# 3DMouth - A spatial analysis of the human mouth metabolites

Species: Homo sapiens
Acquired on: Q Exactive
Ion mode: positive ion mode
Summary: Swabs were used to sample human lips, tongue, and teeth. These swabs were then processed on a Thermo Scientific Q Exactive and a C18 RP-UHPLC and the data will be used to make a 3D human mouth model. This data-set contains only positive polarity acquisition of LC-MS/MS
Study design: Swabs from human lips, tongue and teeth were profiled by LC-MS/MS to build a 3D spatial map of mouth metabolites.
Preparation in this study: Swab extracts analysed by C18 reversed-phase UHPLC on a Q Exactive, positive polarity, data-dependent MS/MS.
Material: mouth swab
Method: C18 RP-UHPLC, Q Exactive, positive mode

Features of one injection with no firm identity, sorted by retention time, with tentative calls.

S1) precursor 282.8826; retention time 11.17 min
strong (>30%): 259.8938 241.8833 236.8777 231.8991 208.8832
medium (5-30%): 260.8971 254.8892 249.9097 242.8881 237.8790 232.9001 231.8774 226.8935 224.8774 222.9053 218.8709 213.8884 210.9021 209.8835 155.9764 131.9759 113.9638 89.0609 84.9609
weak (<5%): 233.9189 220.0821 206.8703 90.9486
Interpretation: Likely inorganic or metal-containing ion.

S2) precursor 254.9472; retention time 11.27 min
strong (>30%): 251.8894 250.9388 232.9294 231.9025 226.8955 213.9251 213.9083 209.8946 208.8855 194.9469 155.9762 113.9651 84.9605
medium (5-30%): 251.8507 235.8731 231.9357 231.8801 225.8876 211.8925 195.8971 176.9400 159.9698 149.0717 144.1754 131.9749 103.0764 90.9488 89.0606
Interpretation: Likely inorganic or metal-containing ion.

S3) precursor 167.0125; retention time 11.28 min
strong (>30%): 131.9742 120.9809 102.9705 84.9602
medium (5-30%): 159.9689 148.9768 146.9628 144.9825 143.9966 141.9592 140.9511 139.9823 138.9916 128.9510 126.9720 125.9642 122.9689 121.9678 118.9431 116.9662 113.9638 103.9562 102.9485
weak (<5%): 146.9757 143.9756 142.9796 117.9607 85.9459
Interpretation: Likely inorganic or metal-containing ion.

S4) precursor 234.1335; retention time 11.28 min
strong (>30%): 217.1068 [C10H17O5+ (loss of NH3)] 211.9420 173.0807 [C8H13O4+ (loss of C2H7NO)] 155.0701 131.9742 113.9638 111.0442 [C6H7O2+]
medium (5-30%): 218.1105 214.0877 210.9530 199.0989 193.9295 188.9241 179.1088 174.0861 163.0297 159.9709 155.9766 129.0547 [C6H9O3+] 101.0601 [C5H9O2+] 90.9487 89.0610 [C4H9O2+] 84.9610 83.0503 [C5H7O+]
weak (<5%): 228.9633 188.0932 128.0716 88.0224
Interpretation: Tentatively Lactone G (AA-DEG), O=C1CCCCC(=O)OCCOCCO1 or a related isomer (C10H16O5, [M+NH4]+).
Structure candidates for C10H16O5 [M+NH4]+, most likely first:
  Lactone G (AA-DEG), O=C1CCCCC(=O)OCCOCCO1: 0.43
  1,2,7-trioxacyclotridecane-8,13-dione, O=C1CCCCC(=O)OOCCCCO1: 0.03
  none of these: 0.54

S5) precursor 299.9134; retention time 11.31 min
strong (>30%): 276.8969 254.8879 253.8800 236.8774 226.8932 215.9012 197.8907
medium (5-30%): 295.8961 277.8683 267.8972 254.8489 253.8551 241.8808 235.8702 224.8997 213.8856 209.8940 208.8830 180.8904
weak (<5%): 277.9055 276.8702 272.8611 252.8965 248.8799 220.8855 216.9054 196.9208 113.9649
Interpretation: Likely inorganic or metal-containing ion.

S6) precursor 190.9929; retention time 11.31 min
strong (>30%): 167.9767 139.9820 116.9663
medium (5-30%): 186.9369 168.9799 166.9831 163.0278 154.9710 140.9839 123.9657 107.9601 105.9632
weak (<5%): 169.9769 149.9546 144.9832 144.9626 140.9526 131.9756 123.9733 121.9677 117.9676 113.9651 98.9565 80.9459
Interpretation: Likely inorganic or metal-containing ion.

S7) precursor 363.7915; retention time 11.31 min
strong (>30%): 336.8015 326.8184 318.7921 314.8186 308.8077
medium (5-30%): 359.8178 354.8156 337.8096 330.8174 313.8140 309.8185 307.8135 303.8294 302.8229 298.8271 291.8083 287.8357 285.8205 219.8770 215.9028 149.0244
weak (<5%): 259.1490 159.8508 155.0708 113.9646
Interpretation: Likely inorganic or metal-containing ion.

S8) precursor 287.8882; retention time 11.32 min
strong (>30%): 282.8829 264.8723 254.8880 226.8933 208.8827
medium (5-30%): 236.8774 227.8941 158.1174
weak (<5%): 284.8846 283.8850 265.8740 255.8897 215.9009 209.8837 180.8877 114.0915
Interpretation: Likely inorganic or metal-containing ion.

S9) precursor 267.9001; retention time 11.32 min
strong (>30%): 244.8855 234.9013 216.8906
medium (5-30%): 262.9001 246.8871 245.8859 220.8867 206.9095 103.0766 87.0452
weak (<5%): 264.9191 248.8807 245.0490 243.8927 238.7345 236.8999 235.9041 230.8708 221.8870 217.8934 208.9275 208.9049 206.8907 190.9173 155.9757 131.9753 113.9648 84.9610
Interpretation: Likely inorganic or metal-containing ion.

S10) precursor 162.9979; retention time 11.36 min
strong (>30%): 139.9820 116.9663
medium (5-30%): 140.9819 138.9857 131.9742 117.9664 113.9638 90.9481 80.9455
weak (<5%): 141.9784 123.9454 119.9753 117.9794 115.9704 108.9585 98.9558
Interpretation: Likely inorganic or metal-containing ion.

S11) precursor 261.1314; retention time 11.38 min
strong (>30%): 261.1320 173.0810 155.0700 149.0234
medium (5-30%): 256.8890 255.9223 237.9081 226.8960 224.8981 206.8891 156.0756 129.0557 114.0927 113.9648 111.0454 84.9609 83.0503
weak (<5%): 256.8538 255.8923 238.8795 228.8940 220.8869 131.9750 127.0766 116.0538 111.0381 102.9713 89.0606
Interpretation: Low-mass fragments fit 83.0503 C5H7O+. Formula: undetermined. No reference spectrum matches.

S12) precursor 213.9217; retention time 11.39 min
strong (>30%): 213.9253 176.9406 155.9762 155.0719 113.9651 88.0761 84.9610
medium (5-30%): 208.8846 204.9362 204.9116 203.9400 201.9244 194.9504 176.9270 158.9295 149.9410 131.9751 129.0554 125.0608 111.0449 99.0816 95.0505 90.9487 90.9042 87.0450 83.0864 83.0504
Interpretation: Probably not a sample metabolite as such: iron adduct ion, FeC5H3N2O2Cl+.

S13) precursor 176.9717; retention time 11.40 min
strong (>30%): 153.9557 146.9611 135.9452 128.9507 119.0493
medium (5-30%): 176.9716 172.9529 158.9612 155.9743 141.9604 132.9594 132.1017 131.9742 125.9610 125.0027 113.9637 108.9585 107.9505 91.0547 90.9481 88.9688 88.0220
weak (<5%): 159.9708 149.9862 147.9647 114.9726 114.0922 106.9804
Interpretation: Likely inorganic or metal-containing ion.

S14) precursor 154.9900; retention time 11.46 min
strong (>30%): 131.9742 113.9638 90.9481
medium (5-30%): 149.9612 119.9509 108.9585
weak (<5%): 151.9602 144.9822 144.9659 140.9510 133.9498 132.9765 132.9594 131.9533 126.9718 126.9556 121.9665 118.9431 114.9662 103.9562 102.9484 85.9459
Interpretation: Likely inorganic or metal-containing ion.

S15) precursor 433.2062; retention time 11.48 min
strong (>30%): 433.2061 [precursor] 155.0700
medium (5-30%): 389.1799 [C18H29O9+ (loss of C2H4O)] 217.1067 [C10H17O5+] 173.0806 [C8H13O4+] 156.0734 129.0546 [C6H9O3+] 111.0442 [C6H7O2+] 83.0496 [C5H7O+]
weak (<5%): 390.1830 345.1535 261.1327 218.1100 174.0840 127.0753 [C7H11O2+] 113.0598 101.0600
Interpretation: Tentatively 1,4,7,14,17,20-hexaoxacyclohexacosane-8,13,21,26-tetrone, O=C1CCCCC(=O)OCCOCCOC(=O)CCCCC(=O)OCCOCCO1 (C20H32O10, [M+H]+).
Structure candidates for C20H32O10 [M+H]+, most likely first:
  1,4,7,14,17,20-hexaoxacyclohexacosane-8,13,21,26-tetrone, O=C1CCCCC(=O)OCCOCCOC(=O)CCCCC(=O)OCCOCCO1: 0.67
  none of these: 0.33

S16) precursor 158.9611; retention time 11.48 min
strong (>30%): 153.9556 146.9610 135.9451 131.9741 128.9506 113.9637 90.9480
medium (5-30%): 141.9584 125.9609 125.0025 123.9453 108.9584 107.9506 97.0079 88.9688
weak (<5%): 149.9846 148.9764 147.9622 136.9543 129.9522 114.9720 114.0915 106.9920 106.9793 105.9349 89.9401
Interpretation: Likely inorganic or metal-containing ion.

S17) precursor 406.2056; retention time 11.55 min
strong (>30%): 389.1806 [C18H29O9+ (loss of NH3)] 173.0807 [C8H13O4+] 155.0699
medium (5-30%): 390.1902 261.1353 [C12H21O6+] 217.1078 [C10H17O5+] 156.0743 111.0447 [C6H7O2+]
weak (<5%): 370.1523 134.8624 90.9702 83.0866 [C6H11+]
Interpretation: Tentatively 1,4,7,14,17-pentaoxacyclotricosane-8,13,18,23-tetrone, O=C1CCCCC(=O)OCCOC(=O)CCCCC(=O)OCCOCCO1 or a related isomer (C18H28O9, [M+NH4]+).
Structure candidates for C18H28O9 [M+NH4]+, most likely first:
  1,4,7,14,17-pentaoxacyclotricosane-8,13,18,23-tetrone, O=C1CCCCC(=O)OCCOC(=O)CCCCC(=O)OCCOCCO1: 0.49
  none of these: 0.51

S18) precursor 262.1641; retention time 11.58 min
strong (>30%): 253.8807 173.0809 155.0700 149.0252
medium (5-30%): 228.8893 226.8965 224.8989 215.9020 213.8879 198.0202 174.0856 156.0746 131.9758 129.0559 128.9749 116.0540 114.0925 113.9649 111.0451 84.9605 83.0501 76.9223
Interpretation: Low-mass fragments fit 114.0925 C6H12NO+, 83.0501 C5H7O+. Formula: undetermined. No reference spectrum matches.

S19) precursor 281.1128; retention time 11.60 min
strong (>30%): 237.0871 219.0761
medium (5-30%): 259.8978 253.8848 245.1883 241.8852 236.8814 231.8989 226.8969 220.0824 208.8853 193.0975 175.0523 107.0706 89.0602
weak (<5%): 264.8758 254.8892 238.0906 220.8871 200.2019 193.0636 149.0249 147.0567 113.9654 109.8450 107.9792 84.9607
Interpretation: Low-mass fragments fit 107.0706 C4H11O3+, 89.0602 C4H9O2+. Candidate ion formulas, none certain: C13H17N2O5+ 0.22. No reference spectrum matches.
